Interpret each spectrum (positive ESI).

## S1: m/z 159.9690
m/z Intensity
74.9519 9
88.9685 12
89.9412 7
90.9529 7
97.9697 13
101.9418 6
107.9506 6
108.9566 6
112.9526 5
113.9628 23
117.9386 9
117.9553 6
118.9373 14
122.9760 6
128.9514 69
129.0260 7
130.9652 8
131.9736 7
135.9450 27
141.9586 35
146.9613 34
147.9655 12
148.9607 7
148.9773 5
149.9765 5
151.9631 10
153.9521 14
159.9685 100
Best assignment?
Likely inorganic or metal-containing ion. Elutes at 14.9 min.

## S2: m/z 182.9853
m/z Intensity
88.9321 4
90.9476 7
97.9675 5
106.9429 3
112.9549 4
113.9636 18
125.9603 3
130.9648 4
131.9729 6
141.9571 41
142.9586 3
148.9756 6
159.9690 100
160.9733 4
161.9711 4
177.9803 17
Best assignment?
Likely inorganic or metal-containing ion. Elutes at 14.9 min.

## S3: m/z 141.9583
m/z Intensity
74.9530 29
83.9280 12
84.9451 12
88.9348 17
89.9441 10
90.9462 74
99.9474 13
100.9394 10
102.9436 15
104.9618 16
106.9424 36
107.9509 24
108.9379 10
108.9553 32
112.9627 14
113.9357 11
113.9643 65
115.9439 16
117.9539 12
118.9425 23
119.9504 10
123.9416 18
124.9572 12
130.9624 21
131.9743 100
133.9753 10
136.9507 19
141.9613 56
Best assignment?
Likely inorganic or metal-containing ion. A better scan would help confirm this. Elutes at 14.9 min.

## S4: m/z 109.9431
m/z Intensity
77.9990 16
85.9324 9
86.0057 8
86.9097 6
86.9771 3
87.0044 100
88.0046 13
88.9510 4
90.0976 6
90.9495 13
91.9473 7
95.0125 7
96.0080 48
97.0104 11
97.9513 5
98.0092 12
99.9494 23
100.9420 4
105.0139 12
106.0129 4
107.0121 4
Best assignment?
No formula scored well. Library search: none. Elutes at 15.0 min.

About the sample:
Organism: Citrus sinensis
Acquired on: maXis 4G
Sample metadata: material: leaf; extract: ethanol (100%)
Project: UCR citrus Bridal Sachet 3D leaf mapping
Keywords: citrus, orange, HLB, greening, leaf
